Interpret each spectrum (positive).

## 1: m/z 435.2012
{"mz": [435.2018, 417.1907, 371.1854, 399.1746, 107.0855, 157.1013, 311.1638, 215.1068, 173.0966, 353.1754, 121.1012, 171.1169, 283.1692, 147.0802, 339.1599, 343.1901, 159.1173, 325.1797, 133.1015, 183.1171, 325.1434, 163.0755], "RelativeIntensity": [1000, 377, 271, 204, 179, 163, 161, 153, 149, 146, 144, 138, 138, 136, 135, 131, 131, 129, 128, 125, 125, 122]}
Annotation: C23H31O8+; most likely C23H30O8 as [M+H]+. No structure assigned. Estimated probability 0.83. Retention time: 7.0 min.
Fragment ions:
- m/z 435.2018 C23H31O8+ (precursor)
- m/z 417.1907 C23H29O7+ loss of H2O
- m/z 371.1854 C22H27O5+ loss of CH2O2 + H2O
- m/z 353.1754 C22H25O4+ loss of CH6O4
- m/z 343.1901 C21H27O4+ loss of C2H4O4
- m/z 339.1599 C21H23O4+ loss of C2H8O4
- m/z 325.1797 C21H25O3+ loss of C2H6O5
- m/z 325.1434 C20H21O4+ loss of C3H10O4
- m/z 311.1638 C20H23O3+ loss of C3H8O5
- m/z 283.1692 C19H23O2+ loss of C4H8O6
- m/z 215.1068 C14H15O2+
- m/z 183.1171 C14H15+
- m/z 173.0966 C12H13O+
- m/z 171.1169 C13H15+
- m/z 163.0755 C10H11O2+
- m/z 159.1173 C12H15+
- m/z 157.1013 C12H13+
- m/z 147.0802 C10H11O+
- m/z 133.1015 C10H13+
- m/z 121.1012 C9H13+
- m/z 107.0855 C8H11+

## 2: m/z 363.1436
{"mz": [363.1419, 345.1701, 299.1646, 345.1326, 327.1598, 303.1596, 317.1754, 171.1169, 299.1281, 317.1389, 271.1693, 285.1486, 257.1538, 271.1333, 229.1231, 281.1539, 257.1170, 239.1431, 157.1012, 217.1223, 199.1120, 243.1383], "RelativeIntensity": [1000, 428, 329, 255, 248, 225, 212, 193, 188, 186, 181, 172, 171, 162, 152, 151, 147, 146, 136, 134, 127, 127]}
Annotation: Precursor loses H2O to 345.1326, CH2O2 to 317.1389, CH2O2 + H2O to 299.1281. Fragments with one fitting formula: 171.1169 C13H15+, 157.1012 C12H13+. Formula: undetermined. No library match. Retention time: 6.2 min.

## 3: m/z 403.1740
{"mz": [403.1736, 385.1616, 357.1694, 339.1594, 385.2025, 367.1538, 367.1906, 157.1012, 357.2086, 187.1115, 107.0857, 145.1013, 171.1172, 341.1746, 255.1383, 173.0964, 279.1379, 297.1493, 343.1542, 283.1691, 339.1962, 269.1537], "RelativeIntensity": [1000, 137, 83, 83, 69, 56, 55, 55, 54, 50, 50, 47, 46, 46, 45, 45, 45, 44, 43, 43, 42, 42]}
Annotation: Best ion formula, uncertain: C22H27O7+. This scan alone may not settle the call. Estimated probability 0.84. Retention time: 6.8 min.
Fragment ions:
- m/z 403.1736 C22H27O7+ (precursor)
- m/z 367.1538 C22H23O5+ loss of 2 H2O
- m/z 357.1694 C21H25O5+ loss of CH2O2
- m/z 343.1542 C20H23O5+ loss of C2H4O2
- m/z 341.1746 C21H25O4+ loss of CH2O3
- m/z 339.1594 C21H23O4+ loss of CH2O2 + H2O
- m/z 297.1493 C19H21O3+ loss of C3H6O4
- m/z 283.1691 C19H23O2+ loss of C3H4O5
- m/z 279.1379 C19H19O2+ loss of C3H8O5
- m/z 269.1537 C18H21O2+ loss of C4H6O5
- m/z 255.1383 C17H19O2+ loss of C5H8O5
- m/z 187.1115 C13H15O+
- m/z 173.0964 C12H13O+
- m/z 171.1172 C13H15+
- m/z 157.1012 C12H13+
- m/z 145.1013 C11H13+
- m/z 107.0857 C8H11+

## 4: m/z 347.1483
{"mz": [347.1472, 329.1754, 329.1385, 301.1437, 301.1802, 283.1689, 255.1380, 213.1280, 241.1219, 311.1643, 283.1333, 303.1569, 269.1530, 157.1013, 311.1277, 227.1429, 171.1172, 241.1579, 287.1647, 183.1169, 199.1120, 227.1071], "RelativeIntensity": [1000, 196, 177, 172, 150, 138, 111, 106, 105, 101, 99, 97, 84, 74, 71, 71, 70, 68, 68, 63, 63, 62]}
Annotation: C19H23O6+; most likely C19H22O6 as [M+H]+. No structure assigned. Estimated probability 0.76. Retention time: 6.7 min.
Fragment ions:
- m/z 347.1472 C19H23O6+ (precursor)
- m/z 329.1385 C19H21O5+ loss of H2O
- m/z 311.1277 C19H19O4+ loss of 2 H2O
- m/z 301.1437 C18H21O4+ loss of CH2O2
- m/z 283.1333 C18H19O3+ loss of CH2O2 + H2O
- m/z 269.1530 C18H21O2+ loss of CH2O4
- m/z 255.1380 C17H19O2+ loss of C2H4O4
- m/z 241.1219 C16H17O2+ loss of C3H6O4
- m/z 227.1429 C16H19O+ loss of C3H4O5
- m/z 227.1071 C15H15O2+ loss of C4H8O4
- m/z 213.1280 C15H17O+ loss of C4H6O5
- m/z 199.1120 C14H15O+ loss of C5H8O5
- m/z 183.1169 C14H15+ loss of C5H8O6
- m/z 171.1172 C13H15+ loss of C6H8O6
- m/z 157.1013 C12H13+ loss of C7H10O6
Candidates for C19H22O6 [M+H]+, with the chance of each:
- Gibberellic acid, C=C1CC23CC1(O)CCC2C12C=CC(O)C(C)(C(=O)O1)C2C3C(=O)O: 0.17
- Ponalactone A, CC(C)C1OC(=O)C=C2C1=CC1OC(=O)C3(C)C(O)C4OC4C2(C)C13: 0.06
- none of these: 0.77

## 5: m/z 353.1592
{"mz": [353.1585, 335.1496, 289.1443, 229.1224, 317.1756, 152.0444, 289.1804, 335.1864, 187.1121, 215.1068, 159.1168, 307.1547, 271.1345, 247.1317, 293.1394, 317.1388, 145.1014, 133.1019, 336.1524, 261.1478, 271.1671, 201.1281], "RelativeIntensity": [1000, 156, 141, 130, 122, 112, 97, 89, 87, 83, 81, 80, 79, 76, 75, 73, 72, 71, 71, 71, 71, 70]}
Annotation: C18H25O7+; most likely C18H24O7 as [M+H]+. No structure assigned. Estimated probability 0.87. Retention time: 7.0 min.
Fragment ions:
- m/z 353.1585 C18H25O7+ (precursor)
- m/z 335.1496 C18H23O6+ loss of H2O
- m/z 317.1388 C18H21O5+ loss of 2 H2O
- m/z 307.1547 C17H23O5+ loss of CH2O2
- m/z 293.1394 C16H21O5+ loss of C2H4O2
- m/z 289.1443 C17H21O4+ loss of CH2O2 + H2O
- m/z 261.1478 C16H21O3+ loss of C2H4O4
- m/z 229.1224 C15H17O2+ loss of C3H8O5
- m/z 215.1068 C14H15O2+ loss of C4H10O5
- m/z 201.1281 C14H17O+ loss of C4H8O6
- m/z 187.1121 C13H15O+ loss of C5H10O6
- m/z 159.1168 C12H15+ loss of C6H10O7
- m/z 145.1014 C11H13+
- m/z 133.1019 C10H13+

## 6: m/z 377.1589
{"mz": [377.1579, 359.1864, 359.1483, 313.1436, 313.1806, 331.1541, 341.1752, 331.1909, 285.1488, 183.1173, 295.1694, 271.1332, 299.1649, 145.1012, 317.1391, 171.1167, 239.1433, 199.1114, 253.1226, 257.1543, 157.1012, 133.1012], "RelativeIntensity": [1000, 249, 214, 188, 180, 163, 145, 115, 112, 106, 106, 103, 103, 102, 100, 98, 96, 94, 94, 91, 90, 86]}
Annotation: Composition C20H25O7+; not identified further. Estimated probability 1.00. Retention time: 6.7 min.
Fragment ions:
- m/z 377.1579 C20H25O7+ (precursor)
- m/z 359.1483 C20H23O6+ loss of H2O
- m/z 331.1541 C19H23O5+ loss of CH2O2
- m/z 317.1391 C18H21O5+ loss of C2H4O2
- m/z 313.1436 C19H21O4+ loss of CH2O2 + H2O
- m/z 299.1649 C19H23O3+ loss of CH2O4
- m/z 285.1488 C18H21O3+ loss of C2H4O4
- m/z 271.1332 C17H19O3+ loss of C3H6O4
- m/z 257.1543 C17H21O2+ loss of C3H4O5
- m/z 253.1226 C17H17O2+ loss of C3H8O5
- m/z 239.1433 C17H19O+ loss of C3H6O6
- m/z 199.1114 C14H15O+ loss of C6H10O6
- m/z 183.1173 C14H15+ loss of C6H10O7
- m/z 171.1167 C13H15+
- m/z 157.1012 C12H13+
- m/z 145.1012 C11H13+
- m/z 133.1012 C10H13+

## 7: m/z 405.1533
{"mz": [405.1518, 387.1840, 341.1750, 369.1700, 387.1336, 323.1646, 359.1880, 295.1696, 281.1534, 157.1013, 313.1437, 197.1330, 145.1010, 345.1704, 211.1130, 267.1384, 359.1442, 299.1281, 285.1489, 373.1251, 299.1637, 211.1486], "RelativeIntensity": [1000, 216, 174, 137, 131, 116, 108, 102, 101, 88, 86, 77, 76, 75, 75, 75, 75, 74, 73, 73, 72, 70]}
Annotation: Fragments with one fitting formula: 157.1013 C12H13+, 145.1010 C11H13+. Formula: undetermined. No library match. Retention time: 6.4 min.

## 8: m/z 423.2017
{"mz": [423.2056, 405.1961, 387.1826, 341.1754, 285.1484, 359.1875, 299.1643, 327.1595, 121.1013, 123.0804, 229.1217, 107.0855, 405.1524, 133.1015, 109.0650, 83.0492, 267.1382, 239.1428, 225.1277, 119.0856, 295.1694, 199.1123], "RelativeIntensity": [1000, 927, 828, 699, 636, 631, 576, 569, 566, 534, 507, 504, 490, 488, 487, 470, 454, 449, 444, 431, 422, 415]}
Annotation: Best ion formula, uncertain: C22H31O8+. Estimated probability 0.81. Retention time: 6.6 min.
Fragment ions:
- m/z 423.2056 C22H31O8+ (precursor)
- m/z 341.1754 C21H25O4+ loss of CH6O4
- m/z 327.1595 C20H23O4+ loss of C2H8O4
- m/z 299.1643 C19H23O3+ loss of C3H8O5
- m/z 295.1694 C20H23O2+ loss of C2H8O6
- m/z 285.1484 C18H21O3+ loss of C4H10O5
- m/z 239.1428 C17H19O+ loss of C5H12O7
- m/z 229.1217 C15H17O2+ loss of C7H14O6
- m/z 225.1277 C16H17O+ loss of C6H14O7
- m/z 199.1123 C14H15O+
- m/z 133.1015 C10H13+
- m/z 123.0804 C8H11O+
- m/z 121.1013 C9H13+
- m/z 119.0856 C9H11+
- m/z 109.0650 C7H9O+
- m/z 107.0855 C8H11+
- m/z 83.0492 C5H7O+

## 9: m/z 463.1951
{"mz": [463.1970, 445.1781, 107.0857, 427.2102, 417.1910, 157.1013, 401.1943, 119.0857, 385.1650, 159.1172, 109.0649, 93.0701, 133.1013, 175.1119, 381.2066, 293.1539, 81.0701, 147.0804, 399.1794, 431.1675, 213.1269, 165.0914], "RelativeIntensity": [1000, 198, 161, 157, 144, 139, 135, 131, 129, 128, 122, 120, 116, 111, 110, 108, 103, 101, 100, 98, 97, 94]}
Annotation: Composition C24H31O9+; not identified further. This scan alone may not settle the call. Estimated probability 0.96. Retention time: 6.8 min.
Fragment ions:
- m/z 463.1970 C24H31O9+ (precursor)
- m/z 417.1910 C23H29O7+ loss of CH2O2
- m/z 399.1794 C23H27O6+ loss of CH2O2 + H2O
- m/z 385.1650 C22H25O6+ loss of C2H6O3
- m/z 293.1539 C20H21O2+ loss of C4H10O7
- m/z 213.1269 C15H17O+
- m/z 175.1119 C12H15O+
- m/z 165.0914 C10H13O2+
- m/z 159.1172 C12H15+
- m/z 157.1013 C12H13+
- m/z 147.0804 C10H11O+
- m/z 133.1013 C10H13+
- m/z 119.0857 C9H11+
- m/z 109.0649 C7H9O+
- m/z 107.0857 C8H11+
- m/z 93.0701 C7H9+
- m/z 81.0701 C6H9+
Candidates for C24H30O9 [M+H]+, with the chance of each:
- COC(=O)C1CC(OC(C)=O)C(=O)C2C1(C)CCC1C(=O)OC(C(O)c3ccco3)CC12C: 0.13
- Retrocalamin, COC(=O)CC(O)C1(C)CC(=O)C(O)C2(C)C1CCC1(C)C(c3ccoc3)OC(=O)C3OC312: 0.08
- COC(=O)C1CC(OC(C)=O)C(=O)C2C1(C)CCC1C(=O)OC(c3ccoc3CO)CC12C: 0.05
- none of these: 0.74

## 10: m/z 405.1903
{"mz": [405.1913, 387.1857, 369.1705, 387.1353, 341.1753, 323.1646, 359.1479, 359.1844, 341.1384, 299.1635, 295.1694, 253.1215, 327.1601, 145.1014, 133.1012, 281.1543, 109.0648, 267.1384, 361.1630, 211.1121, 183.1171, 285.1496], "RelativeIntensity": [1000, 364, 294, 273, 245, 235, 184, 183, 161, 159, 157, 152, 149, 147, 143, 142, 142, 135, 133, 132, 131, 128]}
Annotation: C22H29O7+; most likely C22H28O7 as [M+H]+. No structure assigned. Estimated probability 0.83. Retention time: 6.3 min.
Fragment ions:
- m/z 405.1913 C22H29O7+ (precursor)
- m/z 369.1705 C22H25O5+ loss of 2 H2O
- m/z 341.1753 C21H25O4+ loss of CH2O2 + H2O
- m/z 341.1384 C20H21O5+ loss of C2H8O2
- m/z 327.1601 C20H23O4+ loss of C2H6O3
- m/z 323.1646 C21H23O3+ loss of CH6O4
- m/z 299.1635 C19H23O3+ loss of C3H6O4
- m/z 295.1694 C20H23O2+ loss of C2H6O5
- m/z 285.1496 C18H21O3+ loss of C4H8O4
- m/z 281.1543 C19H21O2+ loss of C3H8O5
- m/z 267.1384 C18H19O2+ loss of C4H10O5
- m/z 253.1215 C17H17O2+ loss of C5H12O5
- m/z 211.1121 C15H15O+ loss of C7H14O6
- m/z 183.1171 C14H15+
- m/z 145.1014 C11H13+
- m/z 133.1012 C10H13+
- m/z 109.0648 C7H9O+

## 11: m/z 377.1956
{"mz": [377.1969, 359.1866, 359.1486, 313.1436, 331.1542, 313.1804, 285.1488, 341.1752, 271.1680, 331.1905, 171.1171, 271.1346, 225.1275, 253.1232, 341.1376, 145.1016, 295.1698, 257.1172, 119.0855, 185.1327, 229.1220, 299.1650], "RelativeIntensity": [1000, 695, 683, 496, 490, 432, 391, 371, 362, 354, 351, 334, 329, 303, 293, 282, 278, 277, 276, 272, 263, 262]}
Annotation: C21H29O6+; most likely C21H28O6 as [M+H]+. No structure assigned. Estimated probability 0.88. Retention time: 6.8 min.
Fragment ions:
- m/z 377.1969 C21H29O6+ (precursor)
- m/z 359.1866 C21H27O5+ loss of H2O
- m/z 341.1752 C21H25O4+ loss of 2 H2O
- m/z 331.1905 C20H27O4+ loss of CH2O2
- m/z 331.1542 C19H23O5+ loss of C2H6O
- m/z 313.1804 C20H25O3+ loss of CH2O2 + H2O
- m/z 313.1436 C19H21O4+ loss of C2H8O2
- m/z 299.1650 C19H23O3+ loss of C2H6O3
- m/z 295.1698 C20H23O2+ loss of CH6O4
- m/z 285.1488 C18H21O3+ loss of C3H8O3
- m/z 257.1172 C16H17O3+ loss of C5H12O3
- m/z 229.1220 C15H17O2+ loss of C6H12O4
- m/z 225.1275 C16H17O+ loss of C5H12O5
- m/z 185.1327 C14H17+ loss of C7H12O6
- m/z 171.1171 C13H15+
- m/z 145.1016 C11H13+
- m/z 119.0855 C9H11+

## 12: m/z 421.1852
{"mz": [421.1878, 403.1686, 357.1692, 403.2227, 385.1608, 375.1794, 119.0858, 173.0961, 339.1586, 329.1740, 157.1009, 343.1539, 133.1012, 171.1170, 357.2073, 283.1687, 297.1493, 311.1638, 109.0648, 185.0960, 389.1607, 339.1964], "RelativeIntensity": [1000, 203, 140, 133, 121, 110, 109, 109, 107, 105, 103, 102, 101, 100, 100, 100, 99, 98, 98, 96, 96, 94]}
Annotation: C22H29O8+; most likely C22H28O8 as [M+H]+. No structure assigned. This scan alone may not settle the call. Estimated probability 0.83. Retention time: 7.0 min.
Fragment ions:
- m/z 421.1878 C22H29O8+ (precursor)
- m/z 389.1607 C21H25O7+ loss of CH4O
- m/z 375.1794 C21H27O6+ loss of CH2O2
- m/z 357.1692 C21H25O5+ loss of CH2O2 + H2O
- m/z 343.1539 C20H23O5+ loss of C2H6O3
- m/z 339.1586 C21H23O4+ loss of CH6O4
- m/z 329.1740 C20H25O4+ loss of C2H4O4
- m/z 311.1638 C20H23O3+ loss of C2H6O5
- m/z 297.1493 C19H21O3+ loss of C3H8O5
- m/z 283.1687 C19H23O2+ loss of C3H6O6
- m/z 185.0960 C13H13O+
- m/z 173.0961 C12H13O+
- m/z 171.1170 C13H15+
- m/z 157.1009 C12H13+
- m/z 133.1012 C10H13+
- m/z 119.0858 C9H11+
- m/z 109.0648 C7H9O+

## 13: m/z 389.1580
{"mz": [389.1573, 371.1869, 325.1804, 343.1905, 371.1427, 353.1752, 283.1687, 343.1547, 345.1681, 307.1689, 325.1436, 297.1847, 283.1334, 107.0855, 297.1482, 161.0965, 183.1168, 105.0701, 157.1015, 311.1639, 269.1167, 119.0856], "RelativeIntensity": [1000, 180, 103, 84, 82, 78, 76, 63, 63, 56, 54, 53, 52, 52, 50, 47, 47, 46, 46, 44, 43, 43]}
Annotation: Best ion formula, uncertain: C19H26NaO7+. Estimated probability 0.67. Retention time: 7.0 min.
Fragment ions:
- m/z 389.1573 C19H26NaO7+ (precursor)
- m/z 345.1681 C18H26NaO5+ loss of CO2
- m/z 297.1482 C19H21O3+ loss of H5NaO4
- m/z 283.1334 C18H19O3+ loss of CH7NaO4
- m/z 269.1167 C17H17O3+ loss of C2H9NaO4
- m/z 183.1168 C14H15+
- m/z 161.0965 C11H13O+
- m/z 157.1015 C12H13+
- m/z 119.0856 C9H11+
- m/z 107.0855 C8H11+
- m/z 105.0701 C8H9+

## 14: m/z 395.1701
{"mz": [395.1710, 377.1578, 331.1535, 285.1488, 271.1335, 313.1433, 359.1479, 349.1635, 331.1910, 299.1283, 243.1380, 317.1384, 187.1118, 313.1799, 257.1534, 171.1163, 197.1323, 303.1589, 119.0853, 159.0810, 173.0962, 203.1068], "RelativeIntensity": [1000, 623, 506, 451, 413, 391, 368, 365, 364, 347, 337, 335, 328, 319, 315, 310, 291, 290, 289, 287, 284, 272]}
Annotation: C20H27O8+; most likely C20H26O8 as [M+H]+. No structure assigned. Estimated probability 0.85. Retention time: 6.8 min.
Fragment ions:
- m/z 395.1710 C20H27O8+ (precursor)
- m/z 331.1535 C19H23O5+ loss of CH2O2 + H2O
- m/z 317.1384 C18H21O5+ loss of C2H6O3
- m/z 313.1433 C19H21O4+ loss of CH6O4
- m/z 303.1589 C18H23O4+ loss of C2H4O4
- m/z 299.1283 C18H19O4+ loss of C2H8O4
- m/z 285.1488 C18H21O3+ loss of C2H6O5
- m/z 271.1335 C17H19O3+ loss of C3H8O5
- m/z 257.1534 C17H21O2+ loss of C3H6O6
- m/z 243.1380 C16H19O2+ loss of C4H8O6
- m/z 203.1068 C13H15O2+ loss of C7H12O6
- m/z 197.1323 C15H17+ loss of C5H10O8
- m/z 187.1118 C13H15O+
- m/z 173.0962 C12H13O+
- m/z 171.1163 C13H15+
- m/z 159.0810 C11H11O+
- m/z 119.0853 C9H11+

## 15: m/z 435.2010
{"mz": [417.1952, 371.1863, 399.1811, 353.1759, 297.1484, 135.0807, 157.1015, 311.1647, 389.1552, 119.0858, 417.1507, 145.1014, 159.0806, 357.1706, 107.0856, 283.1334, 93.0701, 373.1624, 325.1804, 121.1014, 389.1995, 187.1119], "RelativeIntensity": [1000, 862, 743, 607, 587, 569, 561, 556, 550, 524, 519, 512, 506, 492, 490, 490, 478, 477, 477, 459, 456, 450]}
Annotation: C23H31O8+; most likely C23H30O8 as [M+H]+. No structure assigned. Estimated probability 0.81. Retention time: 6.4 min.
Fragment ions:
- m/z 399.1811 C23H27O6+ loss of 2 H2O
- m/z 371.1863 C22H27O5+ loss of CH2O2 + H2O
- m/z 357.1706 C21H25O5+ loss of C2H6O3
- m/z 353.1759 C22H25O4+ loss of CH6O4
- m/z 325.1804 C21H25O3+ loss of C2H6O5
- m/z 311.1647 C20H23O3+ loss of C3H8O5
- m/z 297.1484 C19H21O3+ loss of C4H10O5
- m/z 283.1334 C18H19O3+ loss of C5H12O5
- m/z 187.1119 C13H15O+
- m/z 159.0806 C11H11O+
- m/z 157.1015 C12H13+
- m/z 145.1014 C11H13+
- m/z 135.0807 C9H11O+
- m/z 121.1014 C9H13+
- m/z 119.0858 C9H11+
- m/z 107.0856 C8H11+
- m/z 93.0701 C7H9+

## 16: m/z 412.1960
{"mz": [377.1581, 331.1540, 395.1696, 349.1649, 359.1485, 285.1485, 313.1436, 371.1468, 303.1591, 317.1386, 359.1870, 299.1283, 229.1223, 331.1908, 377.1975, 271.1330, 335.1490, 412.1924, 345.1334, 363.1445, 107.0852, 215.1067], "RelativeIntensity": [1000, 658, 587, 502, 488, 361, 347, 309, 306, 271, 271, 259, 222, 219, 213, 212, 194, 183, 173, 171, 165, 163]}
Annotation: C20H30NO8+; most likely C20H26O8 as [M+NH4]+. No structure assigned. Estimated probability 0.97. Retention time: 6.4 min.
Fragment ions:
- m/z 412.1924 C20H30NO8+ (precursor)
- m/z 395.1696 C20H27O8+ loss of NH3
- m/z 363.1445 C19H23O7+ loss of CH7NO
- m/z 359.1485 C20H23O6+ loss of 2 H2O + NH3
- m/z 349.1649 C19H25O6+ loss of CH5NO2
- m/z 345.1334 C19H21O6+ loss of CH9NO2
- m/z 335.1490 C18H23O6+ loss of C2H7NO2
- m/z 331.1540 C19H23O5+ loss of CH7NO3
- m/z 317.1386 C18H21O5+ loss of C2H9NO3
- m/z 313.1436 C19H21O4+ loss of CH9NO4
- m/z 303.1591 C18H23O4+ loss of C2H7NO4
- m/z 299.1283 C18H19O4+ loss of C2H11NO4
- m/z 285.1485 C18H21O3+ loss of C2H9NO5
- m/z 271.1330 C17H19O3+ loss of C3H11NO5
- m/z 229.1223 C15H17O2+ loss of C5H13NO6
- m/z 215.1067 C14H15O2+ loss of C6H15NO6
- m/z 107.0852 C8H11+

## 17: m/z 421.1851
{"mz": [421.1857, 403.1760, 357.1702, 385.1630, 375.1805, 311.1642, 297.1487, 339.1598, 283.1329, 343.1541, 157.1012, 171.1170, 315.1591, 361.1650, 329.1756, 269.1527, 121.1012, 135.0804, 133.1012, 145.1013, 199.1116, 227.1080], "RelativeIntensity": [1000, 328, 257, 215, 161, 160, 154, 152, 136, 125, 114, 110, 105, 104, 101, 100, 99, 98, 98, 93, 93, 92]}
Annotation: C22H29O8+; most likely C22H28O8 as [M+H]+. No structure assigned. Estimated probability 0.86. Retention time: 6.2 min.
Fragment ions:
- m/z 421.1857 C22H29O8+ (precursor)
- m/z 403.1760 C22H27O7+ loss of H2O
- m/z 375.1805 C21H27O6+ loss of CH2O2
- m/z 361.1650 C20H25O6+ loss of C2H4O2
- m/z 357.1702 C21H25O5+ loss of CH2O2 + H2O
- m/z 343.1541 C20H23O5+ loss of C2H6O3
- m/z 339.1598 C21H23O4+ loss of CH6O4
- m/z 329.1756 C20H25O4+ loss of C2H4O4
- m/z 315.1591 C19H23O4+ loss of C3H6O4
- m/z 311.1642 C20H23O3+ loss of C2H6O5
- m/z 297.1487 C19H21O3+ loss of C3H8O5
- m/z 283.1329 C18H19O3+ loss of C4H10O5
- m/z 199.1116 C14H15O+
- m/z 171.1170 C13H15+
- m/z 157.1012 C12H13+
- m/z 145.1013 C11H13+
- m/z 135.0804 C9H11O+
- m/z 133.1012 C10H13+
- m/z 121.1012 C9H13+
Candidates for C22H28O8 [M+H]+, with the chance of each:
- CC1CC12C(=O)C1=C(C(=O)C2O)C2(C)CCCC(C)(CC(=O)O)C2C(O)C1OC=O: 0.10
- none of these: 0.90

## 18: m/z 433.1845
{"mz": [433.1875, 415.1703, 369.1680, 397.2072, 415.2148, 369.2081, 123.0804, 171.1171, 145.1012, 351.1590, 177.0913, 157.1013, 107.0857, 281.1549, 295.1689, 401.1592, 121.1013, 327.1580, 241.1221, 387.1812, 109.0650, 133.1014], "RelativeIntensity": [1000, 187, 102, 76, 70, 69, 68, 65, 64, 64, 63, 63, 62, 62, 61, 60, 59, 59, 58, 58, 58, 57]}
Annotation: Best ion formula, uncertain: C23H29O8+. This scan alone may not settle the call. Estimated probability 0.90. Retention time: 6.8 min.
Fragment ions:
- m/z 433.1875 C23H29O8+ (precursor)
- m/z 401.1592 C22H25O7+ loss of CH4O
- m/z 387.1812 C22H27O6+ loss of CH2O2
- m/z 351.1590 C22H23O4+ loss of CH6O4
- m/z 295.1689 C20H23O2+ loss of C3H6O6
- m/z 241.1221 C16H17O2+ loss of C7H12O6
- m/z 177.0913 C11H13O2+
- m/z 171.1171 C13H15+
- m/z 157.1013 C12H13+
- m/z 145.1012 C11H13+
- m/z 133.1014 C10H13+
- m/z 123.0804 C8H11O+
- m/z 121.1013 C9H13+
- m/z 109.0650 C7H9O+
- m/z 107.0857 C8H11+

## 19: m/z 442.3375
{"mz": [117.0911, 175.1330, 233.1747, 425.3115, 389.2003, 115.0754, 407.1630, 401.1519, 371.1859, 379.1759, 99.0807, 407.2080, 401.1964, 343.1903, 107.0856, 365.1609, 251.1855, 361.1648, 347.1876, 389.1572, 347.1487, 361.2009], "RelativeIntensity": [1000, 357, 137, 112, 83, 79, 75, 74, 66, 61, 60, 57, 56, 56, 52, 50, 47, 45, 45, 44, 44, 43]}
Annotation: Tentatively PPG (7), CC(O)COC(C)COC(C)COC(C)COC(C)COC(C)COC(C)CO (C21H44O8, [M+NH4]+). Class: Organooxygen compounds. Estimated probability 0.69. Retention time: 7.1 min.
Fragment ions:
- m/z 425.3115 C21H45O8+ loss of NH3
- m/z 251.1855 C12H27O5+ loss of C9H21NO3
- m/z 233.1747 C12H25O4+
- m/z 175.1330 C9H19O3+
- m/z 117.0911 C6H13O2+
- m/z 115.0754 C6H11O2+
- m/z 107.0856 C8H11+
- m/z 99.0807 C6H11O+
Candidates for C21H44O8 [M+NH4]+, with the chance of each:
- PPG (7), CC(O)COC(C)COC(C)COC(C)COC(C)COC(C)COC(C)CO: 0.69
- CC(O)COCC(C)OCC(C)OCC(C)OCC(C)OCC(C)OCC(C)O: 0.04
- none of these: 0.27

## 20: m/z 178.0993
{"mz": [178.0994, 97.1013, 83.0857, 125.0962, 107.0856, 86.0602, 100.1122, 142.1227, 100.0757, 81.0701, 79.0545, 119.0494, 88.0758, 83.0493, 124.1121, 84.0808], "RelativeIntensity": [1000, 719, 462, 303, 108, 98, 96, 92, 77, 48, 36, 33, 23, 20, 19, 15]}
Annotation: Tentatively 8-chlorooctanamide, NC(=O)CCCCCCCCl (C8H16ClNO, [M+H]+). Class: Fatty Acyls. Estimated probability 0.64. Retention time: 6.6 min.
Fragment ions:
- m/z 178.0994 C8H17ClNO+ (precursor)
- m/z 142.1227 C8H16NO+ loss of HCl
- m/z 100.1122 C6H14N+ loss of C2H3ClO
- m/z 100.0757 C5H10NO+ loss of C3H7Cl
- m/z 97.1013 C7H13+ loss of CH4ClNO
- m/z 86.0602 C4H8NO+ loss of C4H9Cl
- m/z 83.0857 C6H11+ loss of C2H6ClNO
- m/z 81.0701 C6H9+ loss of C2H8ClNO
- m/z 79.0545 C6H7+ loss of C2H10ClNO
Candidates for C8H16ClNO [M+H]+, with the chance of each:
- 8-chlorooctanamide, NC(=O)CCCCCCCCl: 0.64
- none of these: 0.36

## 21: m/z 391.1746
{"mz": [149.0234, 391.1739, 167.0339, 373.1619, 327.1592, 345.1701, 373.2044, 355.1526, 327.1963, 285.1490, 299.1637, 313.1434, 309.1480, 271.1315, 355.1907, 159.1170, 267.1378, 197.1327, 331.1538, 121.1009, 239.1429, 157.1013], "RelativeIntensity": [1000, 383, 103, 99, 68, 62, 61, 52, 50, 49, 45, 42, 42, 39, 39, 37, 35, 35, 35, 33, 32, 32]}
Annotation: C21H27O7+; most likely C21H26O7 as [M+H]+. No structure assigned. Estimated probability 0.74. Retention time: 7.0 min.
Fragment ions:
- m/z 391.1739 C21H27O7+ (precursor)
- m/z 345.1701 C20H25O5+ loss of CH2O2
- m/z 327.1592 C20H23O4+ loss of CH2O2 + H2O
- m/z 313.1434 C19H21O4+ loss of C2H6O3
- m/z 309.1480 C20H21O3+ loss of CH6O4
- m/z 299.1637 C19H23O3+ loss of C2H4O4
- m/z 285.1490 C18H21O3+ loss of C3H6O4
- m/z 167.0339 C8H7O4+
- m/z 149.0234 C8H5O3+
Candidates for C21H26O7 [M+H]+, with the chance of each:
- Salvinorin B, COC(=O)C1CC(O)C(=O)C2C1(C)CCC1C(=O)OC(c3ccoc3)CC12C: 0.24
- C=C1CC23CC1(O)CCC2C12C=COC(O1)C(C)(C(=O)OC)C2C3C(=O)OC: 0.10
- CCOC(=O)C1CC(O)CC2C1C1CC3(OC(c4ccoc4)CC23C)C(=O)O1: 0.06
- none of these: 0.60

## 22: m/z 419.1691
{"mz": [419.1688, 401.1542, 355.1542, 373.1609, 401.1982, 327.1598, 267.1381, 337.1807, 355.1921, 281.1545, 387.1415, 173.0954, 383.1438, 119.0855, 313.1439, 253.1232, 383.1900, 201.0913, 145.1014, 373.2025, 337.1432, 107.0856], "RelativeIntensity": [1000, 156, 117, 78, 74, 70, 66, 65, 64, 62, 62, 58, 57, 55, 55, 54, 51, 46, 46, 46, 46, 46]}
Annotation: Composition C22H27O8+; not identified further. Estimated probability 0.93. Retention time: 6.3 min.
Fragment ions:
- m/z 419.1688 C22H27O8+ (precursor)
- m/z 355.1542 C21H23O5+ loss of CH2O2 + H2O
- m/z 337.1432 C21H21O4+ loss of CH6O4
- m/z 327.1598 C20H23O4+ loss of C2H4O4
- m/z 313.1439 C19H21O4+ loss of C3H6O4
- m/z 281.1545 C19H21O2+ loss of C3H6O6
- m/z 267.1381 C18H19O2+ loss of C4H8O6
- m/z 253.1232 C17H17O2+ loss of C5H10O6
- m/z 201.0913 C13H13O2+
- m/z 173.0954 C12H13O+
- m/z 145.1014 C11H13+
- m/z 119.0855 C9H11+
- m/z 107.0856 C8H11+

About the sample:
Source given for the study: environmental samples
MS platform: Q Exactive
Study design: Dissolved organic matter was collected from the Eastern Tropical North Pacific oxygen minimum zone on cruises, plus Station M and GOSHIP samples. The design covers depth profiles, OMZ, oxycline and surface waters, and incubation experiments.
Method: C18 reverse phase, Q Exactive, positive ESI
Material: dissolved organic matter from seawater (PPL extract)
Extract: solid phase extraction (PPL), methanol
Study: Lab ETNP 2017 and 2018
